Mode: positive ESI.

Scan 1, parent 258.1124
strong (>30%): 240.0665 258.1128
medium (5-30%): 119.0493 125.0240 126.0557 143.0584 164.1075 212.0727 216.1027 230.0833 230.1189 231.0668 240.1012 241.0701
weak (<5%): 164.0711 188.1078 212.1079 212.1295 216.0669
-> Ion formula C15H16NO3+; adduct and structure open. A better scan would help confirm this. Elutes at 620 s.

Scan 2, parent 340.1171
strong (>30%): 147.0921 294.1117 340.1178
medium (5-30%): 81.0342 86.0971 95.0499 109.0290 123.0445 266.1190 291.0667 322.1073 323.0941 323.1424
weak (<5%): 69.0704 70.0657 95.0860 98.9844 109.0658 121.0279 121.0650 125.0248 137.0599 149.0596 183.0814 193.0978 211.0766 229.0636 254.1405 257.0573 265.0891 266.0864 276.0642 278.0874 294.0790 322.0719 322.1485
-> Losses from the precursor: H2O to 322.1073, C2H2O3 to 266.1190. By mass alone: 147.0921 C9H11N2+, 123.0445 C7H7O2+, 121.0650 C8H9O+, 109.0658 C7H9O+, 109.0290 C6H5O2+, 95.0860 C7H11+, 95.0499 C6H7O+, 86.0971 C5H12N+, 81.0342 C5H5O+, 70.0657 C4H8N+, 69.0704 C5H9+. Elutes at 620 s.

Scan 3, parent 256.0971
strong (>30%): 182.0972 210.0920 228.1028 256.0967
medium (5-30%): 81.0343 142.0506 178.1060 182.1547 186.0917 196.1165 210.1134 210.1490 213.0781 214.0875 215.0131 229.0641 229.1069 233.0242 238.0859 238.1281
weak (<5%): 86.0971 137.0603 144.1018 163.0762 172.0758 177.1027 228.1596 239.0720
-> Ion formula probably C15H14NO3+. Confidence 0.82. Elutes at 620 s.
Assigned peaks: 81.0343 C5H5O+ | 137.0603 C8H9O2+ | 142.0506 C6H8NO3+ | 163.0762 C10H11O2+ (C5H3NO lost) | 172.0758 C11H10NO+ (C4H4O2 lost) | 182.0972 C13H12N+ (C2H2O3 lost) | 186.0917 C12H12NO+ (C3H2O2 lost) | 210.0920 C14H12NO+ (CH2O2 lost) | 214.0875 C13H12NO2+ (C2H2O lost) | 228.1028 C14H14NO2+ (CO lost) | 239.0720 C15H11O3+ (NH3 lost) | 256.0967 C15H14NO3+ precursor

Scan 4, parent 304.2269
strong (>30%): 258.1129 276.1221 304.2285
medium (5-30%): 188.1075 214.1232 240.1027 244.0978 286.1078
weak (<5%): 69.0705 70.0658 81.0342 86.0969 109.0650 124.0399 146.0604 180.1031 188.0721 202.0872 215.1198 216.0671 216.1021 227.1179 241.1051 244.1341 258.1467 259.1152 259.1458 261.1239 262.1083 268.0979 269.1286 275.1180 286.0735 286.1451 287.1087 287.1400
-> Reads as calcium adduct ion (CaC13H34N3O2+). Confidence 0.57. Elutes at 622 s.

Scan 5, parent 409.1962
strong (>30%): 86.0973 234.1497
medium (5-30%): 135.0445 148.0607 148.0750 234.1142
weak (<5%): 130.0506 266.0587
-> By mass alone: 86.0973 C5H12N+. Tentative formulas, best first: C20H29N2O7+ (score 0.23, explains 72%). Elutes at 621 s.

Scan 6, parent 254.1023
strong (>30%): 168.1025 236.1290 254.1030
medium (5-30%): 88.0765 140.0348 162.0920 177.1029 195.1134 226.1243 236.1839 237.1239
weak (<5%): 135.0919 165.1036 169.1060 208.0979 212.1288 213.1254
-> Ion formula C12H16NO5+; adduct and structure open. This ion alone may not settle the call. Elutes at 621 s.

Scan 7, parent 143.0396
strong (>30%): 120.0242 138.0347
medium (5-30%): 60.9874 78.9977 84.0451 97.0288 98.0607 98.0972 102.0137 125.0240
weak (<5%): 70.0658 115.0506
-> By mass alone: 98.0607 C5H8NO+, 84.0451 C4H6NO+. Elutes at 621 s.

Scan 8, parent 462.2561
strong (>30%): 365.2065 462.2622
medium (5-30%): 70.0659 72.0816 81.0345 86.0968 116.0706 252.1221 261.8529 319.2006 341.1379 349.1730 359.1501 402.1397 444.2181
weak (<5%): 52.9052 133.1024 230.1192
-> By mass alone: 116.0706 C5H10NO2+, 86.0968 C5H12N+, 72.0816 C4H10N+, 70.0659 C4H8N+. Elutes at 623 s.

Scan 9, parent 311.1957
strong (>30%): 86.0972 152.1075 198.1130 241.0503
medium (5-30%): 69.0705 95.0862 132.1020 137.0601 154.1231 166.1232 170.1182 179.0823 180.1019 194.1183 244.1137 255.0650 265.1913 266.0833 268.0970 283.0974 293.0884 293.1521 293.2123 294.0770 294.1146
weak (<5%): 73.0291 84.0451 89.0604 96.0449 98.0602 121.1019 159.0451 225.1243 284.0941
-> Ion formula probably C16H27N2O4+. Confidence 0.82. Elutes at 623 s.
Assigned peaks: 69.0705 C5H9+ | 73.0291 C3H5O2+ | 84.0451 C4H6NO+ | 86.0972 C5H12N+ | 95.0862 C7H11+ | 96.0449 C5H6NO+ | 98.0602 C5H8NO+ | 121.1019 C9H13+ | 132.1020 C6H14NO2+ | 137.0601 C8H9O2+ | 152.1075 C9H14NO+ | 154.1231 C9H16NO+ | 159.0451 C10H7O2+ | 166.1232 C10H16NO+ | 170.1182 C9H16NO2+ | 179.0823 C9H11N2O2+ | 180.1019 C10H14NO2+ | 194.1183 C11H16NO2+ | 198.1130 C10H16NO3+ | 225.1243 C11H17N2O3+ (C5H10O lost)

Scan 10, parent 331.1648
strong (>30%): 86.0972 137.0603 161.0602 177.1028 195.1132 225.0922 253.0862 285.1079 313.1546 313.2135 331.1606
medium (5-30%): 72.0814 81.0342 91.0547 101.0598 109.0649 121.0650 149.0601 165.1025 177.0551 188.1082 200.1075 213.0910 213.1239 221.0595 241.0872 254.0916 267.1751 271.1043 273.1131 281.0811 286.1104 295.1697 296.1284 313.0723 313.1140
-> Likely metal adduct ion. Confidence 0.51. Elutes at 622 s.

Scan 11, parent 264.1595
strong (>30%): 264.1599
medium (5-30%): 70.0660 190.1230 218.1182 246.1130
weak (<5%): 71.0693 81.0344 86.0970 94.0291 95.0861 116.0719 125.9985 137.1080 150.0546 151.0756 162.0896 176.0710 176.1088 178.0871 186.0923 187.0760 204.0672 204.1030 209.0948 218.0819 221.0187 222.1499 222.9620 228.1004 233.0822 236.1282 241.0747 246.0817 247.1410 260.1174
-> Likely formula C15H21NO3 ([M+H]+, ion C15H22NO3+). Confidence 0.76. Elutes at 621 s.
Assigned peaks: 70.0660 C4H8N+ | 81.0344 C5H5O+ | 86.0970 C5H12N+ | 94.0291 C5H4NO+ | 95.0861 C7H11+ | 116.0719 C5H10NO2+ | 151.0756 C9H11O2+ | 176.0710 C10H10NO2+ (C5H12O lost) | 178.0871 C10H12NO2+ (C5H10O lost) | 186.0923 C12H12NO+ (C3H10O2 lost) | 187.0760 C12H11O2+ (C3H11NO lost) | 190.1230 C12H16NO+ (C3H6O2 lost) | 204.1030 C12H14NO2+ (C3H8O lost) | 218.1182 C13H16NO2+ (C2H6O lost) | 222.1499 C13H20NO2+ (C2H2O lost) | 264.1599 C15H22NO3+ precursor

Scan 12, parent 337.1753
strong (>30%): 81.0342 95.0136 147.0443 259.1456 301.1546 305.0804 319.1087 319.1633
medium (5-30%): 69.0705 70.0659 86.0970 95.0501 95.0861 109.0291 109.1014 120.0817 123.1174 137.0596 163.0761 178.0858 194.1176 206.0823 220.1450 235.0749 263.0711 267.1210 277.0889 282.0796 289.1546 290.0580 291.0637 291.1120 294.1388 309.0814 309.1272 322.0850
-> Ion formula probably C17H25N2O5+. Elutes at 622 s.

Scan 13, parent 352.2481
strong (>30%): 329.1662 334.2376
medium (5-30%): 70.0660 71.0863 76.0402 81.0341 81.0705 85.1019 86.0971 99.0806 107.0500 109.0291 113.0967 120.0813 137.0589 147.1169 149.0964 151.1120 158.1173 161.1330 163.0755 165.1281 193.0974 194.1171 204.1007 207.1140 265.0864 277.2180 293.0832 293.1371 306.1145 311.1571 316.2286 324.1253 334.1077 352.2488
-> Ion formula probably C20H34NO4+. Elutes at 622 s.

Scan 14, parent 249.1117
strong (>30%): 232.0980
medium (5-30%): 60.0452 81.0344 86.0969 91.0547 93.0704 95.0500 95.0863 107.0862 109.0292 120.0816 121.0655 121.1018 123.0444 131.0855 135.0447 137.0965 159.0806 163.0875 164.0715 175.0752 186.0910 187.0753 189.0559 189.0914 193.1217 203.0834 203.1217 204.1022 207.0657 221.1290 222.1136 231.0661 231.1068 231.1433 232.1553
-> Losses from the precursor: C3H6 to 207.0657, C2H4O2 to 189.0914. By mass alone: 137.0965 C9H13O+, 123.0444 C7H7O2+, 121.1018 C9H13+, 121.0655 C8H9O+, 120.0816 C8H10N+, 109.0292 C6H5O2+, 107.0862 C8H11+, 95.0863 C7H11+, 95.0500 C6H7O+, 93.0704 C7H9+, 91.0547 C7H7+, 86.0969 C5H12N+, 81.0344 C5H5O+. Elutes at 620 s.

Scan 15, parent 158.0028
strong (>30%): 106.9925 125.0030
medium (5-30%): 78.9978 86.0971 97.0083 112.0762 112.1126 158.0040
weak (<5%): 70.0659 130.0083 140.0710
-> Not annotated. Elutes at 622 s.

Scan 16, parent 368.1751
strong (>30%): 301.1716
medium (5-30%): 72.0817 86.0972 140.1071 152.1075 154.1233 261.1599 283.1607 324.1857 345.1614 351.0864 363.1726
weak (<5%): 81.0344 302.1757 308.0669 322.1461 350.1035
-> By mass alone: 154.1233 C9H16NO+, 152.1075 C9H14NO+, 140.1071 C8H14NO+, 86.0972 C5H12N+. Elutes at 621 s.

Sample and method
Source given for the study: cereal vinegar sediment (food)
Mass spectrometer: Q Exactive HF-X
Study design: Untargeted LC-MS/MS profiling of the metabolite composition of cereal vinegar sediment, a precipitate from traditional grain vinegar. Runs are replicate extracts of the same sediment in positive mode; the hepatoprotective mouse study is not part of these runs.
Method: positive mode, HSS T3, Q Exactive HF-X
Material: cereal vinegar sediment
Extract: 80% methanol
Data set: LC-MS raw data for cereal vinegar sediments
Tags: cereal vinegar sediment, LC-MS
